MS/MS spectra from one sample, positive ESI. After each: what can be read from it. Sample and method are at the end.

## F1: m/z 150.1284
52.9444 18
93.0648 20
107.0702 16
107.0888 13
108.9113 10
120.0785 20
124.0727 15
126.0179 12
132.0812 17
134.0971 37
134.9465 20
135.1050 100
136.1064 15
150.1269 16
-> Ion formula probably C10H16N+. A better scan would help confirm this. Some main peaks are unassigned, so the spectrum may be mixed. RT 90 s.

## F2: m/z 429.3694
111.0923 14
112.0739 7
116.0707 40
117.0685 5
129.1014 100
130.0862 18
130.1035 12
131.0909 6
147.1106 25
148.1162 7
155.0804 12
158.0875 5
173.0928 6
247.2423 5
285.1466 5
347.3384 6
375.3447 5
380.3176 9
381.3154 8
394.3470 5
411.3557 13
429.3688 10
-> Ion formula probably C24H49N2O4+. Estimated probability 0.58. RT 359 s.
Peaks:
429.3688: precursor
411.3557: C24H47N2O3+ loss of H2O
380.3176: C23H42NO3+ loss of CH7NO
375.3447: C22H47O4+ loss of C2H2N2
347.3384: C23H43N2+ loss of CH6O4
173.0928: C7H13N2O3+
155.0804: C7H11N2O2+
147.1106: C6H15N2O2+
130.0862: C6H12NO2+
129.1014: C6H13N2O+
117.0685: C9H9+
116.0707: C5H10NO2+
112.0739: C6H10NO+
111.0923: C6H11N2+

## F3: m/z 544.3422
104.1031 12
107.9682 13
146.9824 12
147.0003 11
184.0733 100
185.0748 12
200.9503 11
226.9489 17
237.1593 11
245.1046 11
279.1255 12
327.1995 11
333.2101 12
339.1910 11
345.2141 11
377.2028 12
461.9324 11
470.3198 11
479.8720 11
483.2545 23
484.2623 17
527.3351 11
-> Ion formula probably C28H51NO7P+. A better scan would help confirm this. RT 360 s.

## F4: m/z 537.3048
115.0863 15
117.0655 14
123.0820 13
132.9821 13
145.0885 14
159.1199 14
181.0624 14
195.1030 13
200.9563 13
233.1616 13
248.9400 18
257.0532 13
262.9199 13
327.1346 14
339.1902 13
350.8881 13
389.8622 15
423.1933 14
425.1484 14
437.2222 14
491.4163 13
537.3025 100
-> Ion formula probably C24H52NaO7P2+. Another ion of the same compound would help confirm this. RT 368 s.

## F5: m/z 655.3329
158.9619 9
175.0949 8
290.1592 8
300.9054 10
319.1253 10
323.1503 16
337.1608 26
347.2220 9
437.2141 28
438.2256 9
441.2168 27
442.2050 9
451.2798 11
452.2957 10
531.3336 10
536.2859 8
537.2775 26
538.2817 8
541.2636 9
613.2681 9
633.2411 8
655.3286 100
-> Ion formula probably C31H52NaO13+. A better scan would help confirm this. Estimated probability 0.82. RT 415 s.
Peaks:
655.3286: precursor
531.3336: C29H48NaO7+
451.2798: C29H39O4+
323.1503: C17H23O6+
319.1253: C10H23O11+
175.0949: C8H15O4+
Chance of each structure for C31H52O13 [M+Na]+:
COC(=O)C(OC(=O)C(OC(=O)C(OC(=O)C(OC(=O)C(OC(=O)C(O)C(C)C)C(C)C)C(C)C)C(C)C)C(C)C)C(C)C: 0.27
something else: 0.73

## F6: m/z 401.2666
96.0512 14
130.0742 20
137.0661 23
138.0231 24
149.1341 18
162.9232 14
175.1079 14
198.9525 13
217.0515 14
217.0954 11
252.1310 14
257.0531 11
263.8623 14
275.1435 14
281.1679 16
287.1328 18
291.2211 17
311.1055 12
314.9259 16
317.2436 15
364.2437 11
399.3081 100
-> Ion formula probably C23H38NaO4+. Another ion of the same compound would help confirm this. Some main peaks are unassigned, so the spectrum may be mixed. RT 441 s.

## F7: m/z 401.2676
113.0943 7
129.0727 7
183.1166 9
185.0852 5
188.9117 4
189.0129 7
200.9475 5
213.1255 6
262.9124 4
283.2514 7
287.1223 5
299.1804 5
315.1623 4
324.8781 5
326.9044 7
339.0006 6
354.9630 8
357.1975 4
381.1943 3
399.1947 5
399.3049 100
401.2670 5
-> Ion formula probably C23H38NaO4+. Another ion of the same compound would help confirm this. Some main peaks are unassigned, so the spectrum may be mixed. RT 442 s.

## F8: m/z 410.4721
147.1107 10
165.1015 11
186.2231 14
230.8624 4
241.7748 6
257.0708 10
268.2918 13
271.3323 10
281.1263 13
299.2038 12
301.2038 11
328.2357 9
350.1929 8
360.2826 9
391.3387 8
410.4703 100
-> Ion formula probably C28H60N+. RT 523 s.

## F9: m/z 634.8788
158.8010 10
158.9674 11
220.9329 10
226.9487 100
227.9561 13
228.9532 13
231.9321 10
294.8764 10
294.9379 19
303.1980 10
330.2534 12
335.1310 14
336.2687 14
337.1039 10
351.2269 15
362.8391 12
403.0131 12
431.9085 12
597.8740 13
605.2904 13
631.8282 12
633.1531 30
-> Likely inorganic or metal-containing ion. A better scan would help confirm this. Estimated probability 0.78. RT 542 s.

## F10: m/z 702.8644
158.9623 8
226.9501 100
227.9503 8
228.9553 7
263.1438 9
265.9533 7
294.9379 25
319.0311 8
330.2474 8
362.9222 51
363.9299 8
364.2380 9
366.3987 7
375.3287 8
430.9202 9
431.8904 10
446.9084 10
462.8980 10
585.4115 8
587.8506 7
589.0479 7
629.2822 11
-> Probably not a sample metabolite as such: salt cluster ion, C7H14O21P2Na9+. A better scan would help confirm this. Estimated probability 0.78. RT 544 s.

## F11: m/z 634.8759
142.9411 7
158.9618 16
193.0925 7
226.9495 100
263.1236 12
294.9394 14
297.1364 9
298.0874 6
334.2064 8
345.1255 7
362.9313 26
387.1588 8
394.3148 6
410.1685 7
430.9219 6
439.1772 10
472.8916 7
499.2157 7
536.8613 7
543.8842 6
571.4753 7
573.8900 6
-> Likely inorganic or metal-containing ion. A better scan would help confirm this. Estimated probability 0.77. RT 556 s.

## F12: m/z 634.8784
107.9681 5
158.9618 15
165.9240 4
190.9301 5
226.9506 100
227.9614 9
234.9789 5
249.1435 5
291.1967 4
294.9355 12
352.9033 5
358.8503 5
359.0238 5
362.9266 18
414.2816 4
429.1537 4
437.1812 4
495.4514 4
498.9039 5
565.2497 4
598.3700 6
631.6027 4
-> Likely inorganic or metal-containing ion. A better scan would help confirm this. Estimated probability 0.78. RT 557 s.

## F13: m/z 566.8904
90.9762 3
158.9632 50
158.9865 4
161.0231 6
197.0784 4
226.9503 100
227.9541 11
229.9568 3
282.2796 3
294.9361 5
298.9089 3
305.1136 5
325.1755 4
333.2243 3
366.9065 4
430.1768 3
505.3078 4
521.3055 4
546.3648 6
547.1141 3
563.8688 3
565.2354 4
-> Probably not a sample metabolite as such: salt cluster ion, C8O8F12Na5+. Estimated probability 0.86. RT 579 s.

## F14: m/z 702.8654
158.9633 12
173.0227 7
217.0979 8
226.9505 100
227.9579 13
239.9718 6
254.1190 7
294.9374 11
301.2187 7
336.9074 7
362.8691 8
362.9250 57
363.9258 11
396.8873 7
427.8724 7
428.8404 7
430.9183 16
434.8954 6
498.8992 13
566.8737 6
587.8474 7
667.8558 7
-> Probably not a sample metabolite as such: salt cluster ion, C7H14O21P2Na9+. A better scan would help confirm this. Estimated probability 0.76. RT 580 s.

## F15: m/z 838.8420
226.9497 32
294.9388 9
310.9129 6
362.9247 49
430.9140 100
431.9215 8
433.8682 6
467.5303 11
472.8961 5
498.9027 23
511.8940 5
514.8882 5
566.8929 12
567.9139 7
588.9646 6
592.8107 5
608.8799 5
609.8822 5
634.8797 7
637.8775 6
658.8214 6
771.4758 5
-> Probably not a sample metabolite as such: salt cluster ion, C12H12O24Na13+. A better scan would help confirm this. Estimated probability 0.70. RT 589 s.

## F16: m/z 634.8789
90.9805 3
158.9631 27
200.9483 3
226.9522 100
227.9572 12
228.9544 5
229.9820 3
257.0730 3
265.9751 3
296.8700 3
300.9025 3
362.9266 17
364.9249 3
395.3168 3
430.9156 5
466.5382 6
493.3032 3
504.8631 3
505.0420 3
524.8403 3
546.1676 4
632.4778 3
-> Likely inorganic or metal-containing ion. Estimated probability 0.80. RT 592 s.

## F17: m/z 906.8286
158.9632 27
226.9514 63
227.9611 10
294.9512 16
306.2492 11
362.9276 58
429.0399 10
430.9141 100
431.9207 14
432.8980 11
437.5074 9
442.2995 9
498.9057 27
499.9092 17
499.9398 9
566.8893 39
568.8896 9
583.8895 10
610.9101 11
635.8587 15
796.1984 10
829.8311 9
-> Probably not a sample metabolite as such: salt cluster ion, C13H13O26Na14+. A better scan would help confirm this. Estimated probability 0.88. RT 598 s.

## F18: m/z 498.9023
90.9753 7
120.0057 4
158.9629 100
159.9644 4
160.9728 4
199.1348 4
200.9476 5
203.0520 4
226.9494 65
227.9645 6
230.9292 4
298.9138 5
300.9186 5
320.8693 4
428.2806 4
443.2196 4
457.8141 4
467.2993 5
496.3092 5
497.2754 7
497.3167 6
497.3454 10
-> Likely inorganic or metal-containing ion. Estimated probability 0.80. RT 613 s.

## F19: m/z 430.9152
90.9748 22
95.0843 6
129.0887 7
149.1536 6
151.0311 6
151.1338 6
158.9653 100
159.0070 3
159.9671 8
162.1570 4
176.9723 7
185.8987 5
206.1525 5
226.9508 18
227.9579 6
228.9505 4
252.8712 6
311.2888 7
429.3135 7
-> Likely inorganic or metal-containing ion. Estimated probability 0.80. RT 617 s.

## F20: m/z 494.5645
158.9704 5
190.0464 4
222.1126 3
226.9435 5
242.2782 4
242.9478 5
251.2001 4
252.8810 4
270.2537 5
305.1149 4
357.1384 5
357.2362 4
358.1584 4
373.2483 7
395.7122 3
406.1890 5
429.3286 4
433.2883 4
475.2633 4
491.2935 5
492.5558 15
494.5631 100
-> Ion formula probably C34H72N+. A better scan would help confirm this. RT 624 s.

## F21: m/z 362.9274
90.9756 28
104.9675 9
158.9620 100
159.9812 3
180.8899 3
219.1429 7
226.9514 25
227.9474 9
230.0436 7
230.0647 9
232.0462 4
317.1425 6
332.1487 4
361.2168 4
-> Likely inorganic or metal-containing ion. Estimated probability 0.80. RT 624 s.

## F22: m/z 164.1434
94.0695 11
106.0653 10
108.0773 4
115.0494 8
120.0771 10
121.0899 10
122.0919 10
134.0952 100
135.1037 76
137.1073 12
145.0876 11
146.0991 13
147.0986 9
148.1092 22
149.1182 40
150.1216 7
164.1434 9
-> Likely formula C11H17N ([M+H]+, ion C11H18N+). A better scan would help confirm this. Estimated probability 0.92. RT 625 s.
Peaks:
164.1434: precursor
134.0952: C9H12N+ loss of C2H6
106.0653: C7H8N+ loss of C4H10

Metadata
Study organism: Scleractinia
Acquired on: maXis
Preparation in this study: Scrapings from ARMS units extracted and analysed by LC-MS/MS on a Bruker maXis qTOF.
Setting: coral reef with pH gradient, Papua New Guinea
Method: maXis qTOF LC-MS
Material: ARMS unit scrapings
Title: Papua New Guinea pH gradient ARMS
